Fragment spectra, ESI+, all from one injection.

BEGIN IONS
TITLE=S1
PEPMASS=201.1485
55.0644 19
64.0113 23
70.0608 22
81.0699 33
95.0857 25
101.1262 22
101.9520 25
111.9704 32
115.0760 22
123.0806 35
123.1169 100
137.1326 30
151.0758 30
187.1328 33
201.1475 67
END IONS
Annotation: C11H21O3+; most likely C11H20O3 as [M+H]+. No structure assigned. Retention 1696 s.
Assigned peaks: 81.0699 C6H9+ | 95.0857 C7H11+ | 115.0760 C6H11O2+ (C5H10O lost) | 123.0806 C8H11O+ (C3H10O2 lost) | 123.1169 C9H15+ (C2H6O3 lost) | 137.1326 C10H17+ (CH2O2 + H2O lost) | 187.1328 C10H19O3+ (CH2 lost) | 201.1475 C11H21O3+ (precursor)

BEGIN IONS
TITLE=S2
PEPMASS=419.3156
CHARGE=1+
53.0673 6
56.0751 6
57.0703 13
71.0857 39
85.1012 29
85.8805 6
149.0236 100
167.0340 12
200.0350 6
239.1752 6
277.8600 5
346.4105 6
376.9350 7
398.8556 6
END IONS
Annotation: Candidate ion formulas, none certain: C26H43O4+ (score 0.79, explains 57%). Top candidate: [M+H]+ of C26H42O4. Under C26H43O4+: assigned ions: 167.0340 C8H7O4+, 149.0236 C8H5O3+, 85.1012 C6H13+, 71.0857 C5H11+, 57.0703 C4H9+. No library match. Retention 1747 s.

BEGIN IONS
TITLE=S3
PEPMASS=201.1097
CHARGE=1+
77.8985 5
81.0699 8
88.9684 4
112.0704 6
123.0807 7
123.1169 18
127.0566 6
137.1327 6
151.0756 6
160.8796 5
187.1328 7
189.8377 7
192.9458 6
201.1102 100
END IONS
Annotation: Tentative composition C8H18NaO4+. The call may need more than this one scan. Retention 1755 s.

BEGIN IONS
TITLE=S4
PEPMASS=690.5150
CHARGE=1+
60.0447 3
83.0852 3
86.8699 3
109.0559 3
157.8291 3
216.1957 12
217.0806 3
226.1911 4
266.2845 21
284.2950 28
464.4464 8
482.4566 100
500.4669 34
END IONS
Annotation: Probably HexCer 31:1;O4, C37H71NO10, as [M+H]+. Retention 1708 s.
Assigned peaks: 216.1957 C12H26NO2+ | 266.2845 C18H36N+ | 284.2950 C18H38NO+ | 464.4464 C30H58NO2+ | 482.4566 C30H60NO3+ | 500.4669 C30H62NO4+

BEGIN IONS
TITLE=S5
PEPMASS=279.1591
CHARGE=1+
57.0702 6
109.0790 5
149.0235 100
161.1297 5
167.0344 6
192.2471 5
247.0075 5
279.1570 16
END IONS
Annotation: Tentatively MEHP, CCCCC(CC)COC(=O)c1ccccc1C(=O)O or a related isomer (C16H22O4, [M+H]+). Retention 1686 s.
Chance of each structure for C16H22O4 [M+H]+: MEHP, CCCCC(CC)COC(=O)c1ccccc1C(=O)O 0.32 | Octyl hydrogen phthalate, CCCCCCCCOC(=O)c1ccccc1C(=O)O 0.04 | not listed 0.64
Assigned peaks: 57.0702 C4H9+ | 149.0235 C8H5O3+ | 167.0344 C8H7O4+ | 279.1570 C16H23O4+ (precursor)

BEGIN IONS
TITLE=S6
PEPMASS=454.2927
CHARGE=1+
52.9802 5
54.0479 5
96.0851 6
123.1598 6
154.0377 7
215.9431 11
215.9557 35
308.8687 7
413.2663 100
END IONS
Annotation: Tentative composition C21H45NO7P+. Retention 1702 s.
Assigned peaks: 413.2663 C19H42O7P+ (C2H3N lost)

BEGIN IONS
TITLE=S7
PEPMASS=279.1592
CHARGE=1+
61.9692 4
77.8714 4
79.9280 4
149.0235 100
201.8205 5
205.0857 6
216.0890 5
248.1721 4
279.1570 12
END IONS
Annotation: Tentatively Dibutyl phthalate, CCCCOC(=O)c1ccccc1C(=O)OCCCC or a related isomer (C16H22O4, [M+H]+). Retention 1643 s.
Chance of each structure for C16H22O4 [M+H]+: Dibutyl phthalate, CCCCOC(=O)c1ccccc1C(=O)OCCCC 0.47 | Butyl isobutyl phthalate, CCCCOC(=O)c1ccccc1C(=O)OCC(C)C 0.11 | Diisobutyl phthalate, CC(C)COC(=O)c1ccccc1C(=O)OCC(C)C 0.04 | Octyl hydrogen phthalate, CCCCCCCCOC(=O)c1ccccc1C(=O)O 0.04 | not listed 0.34
Assigned peaks: 149.0235 C8H5O3+ | 205.0857 C12H13O3+ (C4H10O lost) | 279.1570 C16H23O4+ (precursor)

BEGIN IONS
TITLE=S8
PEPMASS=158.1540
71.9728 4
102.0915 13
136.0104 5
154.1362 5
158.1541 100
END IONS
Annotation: C9H20NO+; most likely C9H19NO as [M+H]+. No structure assigned. Retention 1759 s.

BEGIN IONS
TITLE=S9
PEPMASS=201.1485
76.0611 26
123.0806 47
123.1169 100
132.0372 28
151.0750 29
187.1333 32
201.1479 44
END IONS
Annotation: C11H21O3+; most likely C11H20O3 as [M+H]+. No structure assigned. Retention 1741 s.
Assigned peaks: 123.0806 C8H11O+ (C3H10O2 lost) | 123.1169 C9H15+ (C2H6O3 lost) | 187.1333 C10H19O3+ (CH2 lost) | 201.1479 C11H21O3+ (precursor)

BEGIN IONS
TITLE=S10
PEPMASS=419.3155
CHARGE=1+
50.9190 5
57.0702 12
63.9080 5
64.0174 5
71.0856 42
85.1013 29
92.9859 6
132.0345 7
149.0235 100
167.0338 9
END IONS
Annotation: Candidate ion formulas, none certain: C26H43O4+ (score 0.89, explains 71%). Under C26H43O4+: main product ions: 167.0338 C8H7O4+, 149.0235 C8H5O3+, 85.1013 C6H13+, 71.0856 C5H11+, 57.0702 C4H9+. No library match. Retention 1683 s.

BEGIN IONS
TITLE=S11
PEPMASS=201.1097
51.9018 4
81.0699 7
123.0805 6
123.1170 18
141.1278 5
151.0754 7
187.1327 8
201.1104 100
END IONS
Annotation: Tentative composition C8H18NaO4+. The call may need more than this one scan. Retention 1648 s.

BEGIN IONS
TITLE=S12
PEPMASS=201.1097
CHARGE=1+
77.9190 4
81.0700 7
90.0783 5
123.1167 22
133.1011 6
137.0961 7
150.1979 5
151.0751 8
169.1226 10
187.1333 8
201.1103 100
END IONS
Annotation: Tentative composition C8H18NaO4+. A better scan would help confirm this. Retention 1733 s.

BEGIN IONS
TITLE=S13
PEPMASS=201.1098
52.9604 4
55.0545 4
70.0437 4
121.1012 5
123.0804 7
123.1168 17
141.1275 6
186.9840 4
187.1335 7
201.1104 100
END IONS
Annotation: Tentative composition C8H18NaO4+. The call may need more than this one scan. Retention 1670 s.

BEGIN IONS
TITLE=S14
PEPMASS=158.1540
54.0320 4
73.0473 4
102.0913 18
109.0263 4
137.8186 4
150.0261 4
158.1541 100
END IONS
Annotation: C9H20NO+; most likely C9H19NO as [M+H]+. No structure assigned. Retention 1737 s.

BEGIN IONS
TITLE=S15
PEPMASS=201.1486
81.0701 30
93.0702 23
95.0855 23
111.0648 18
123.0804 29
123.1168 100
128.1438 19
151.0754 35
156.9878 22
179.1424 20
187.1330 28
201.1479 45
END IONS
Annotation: C11H21O3+; most likely C11H20O3 as [M+H]+. No structure assigned. Retention 1651 s.
Assigned peaks: 81.0701 C6H9+ | 93.0702 C7H9+ | 95.0855 C7H11+ | 123.0804 C8H11O+ (C3H10O2 lost) | 123.1168 C9H15+ (C2H6O3 lost) | 187.1330 C10H19O3+ (CH2 lost) | 201.1479 C11H21O3+ (precursor)

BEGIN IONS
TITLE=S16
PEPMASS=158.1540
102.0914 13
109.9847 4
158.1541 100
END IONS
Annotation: C9H20NO+; most likely C9H19NO as [M+H]+. No structure assigned. A better scan would help confirm this. Retention 1664 s.
Assigned peaks: 102.0914 C5H12NO+ (C4H8 lost) | 158.1541 C9H20NO+ (precursor)

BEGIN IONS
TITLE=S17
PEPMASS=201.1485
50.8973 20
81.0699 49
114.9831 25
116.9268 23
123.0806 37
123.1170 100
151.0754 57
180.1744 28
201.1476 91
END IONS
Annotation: C11H21O3+; most likely C11H20O3 as [M+H]+. No structure assigned. Retention 1675 s.
Assigned peaks: 81.0699 C6H9+ | 123.0806 C8H11O+ (C3H10O2 lost) | 123.1170 C9H15+ (C2H6O3 lost) | 201.1476 C11H21O3+ (precursor)

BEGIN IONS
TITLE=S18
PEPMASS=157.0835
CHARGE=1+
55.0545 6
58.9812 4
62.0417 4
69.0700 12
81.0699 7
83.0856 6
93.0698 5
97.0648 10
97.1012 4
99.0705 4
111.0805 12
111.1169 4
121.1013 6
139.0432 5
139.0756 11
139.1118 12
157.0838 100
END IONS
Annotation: C6H14NaO3+; most likely C6H14O3 as [M+Na]+. No structure assigned. Retention 1659 s.

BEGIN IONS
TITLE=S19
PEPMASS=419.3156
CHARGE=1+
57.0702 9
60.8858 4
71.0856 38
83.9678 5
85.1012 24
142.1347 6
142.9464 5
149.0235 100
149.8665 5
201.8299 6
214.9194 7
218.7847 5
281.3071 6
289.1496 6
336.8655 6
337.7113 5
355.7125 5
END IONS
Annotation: Likely Diisononyl phthalate, CC(C)CCCCCCOC(=O)c1ccccc1C(=O)OCCCCCCC(C)C or a close isomer (C26H42O4, [M+H]+). A better scan would help confirm this. Retention 1662 s.
Chance of each structure for C26H42O4 [M+H]+: Diisononyl phthalate, CC(C)CCCCCCOC(=O)c1ccccc1C(=O)OCCCCCCC(C)C 0.71 | Bis(3,5,5-trimethylhexyl) phthalate, CC(CCOC(=O)c1ccccc1C(=O)OCCC(C)CC(C)(C)C)CC(C)(C)C 0.07 | not listed 0.22
Assigned peaks: 57.0702 C4H9+ | 71.0856 C5H11+ | 85.1012 C6H13+ | 149.0235 C8H5O3+

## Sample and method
Source given for the study: environmental samples
Extract: PPL solid-phase extraction
Method: laboratory 24
Material: algae extract 5% in marine DOM
Study: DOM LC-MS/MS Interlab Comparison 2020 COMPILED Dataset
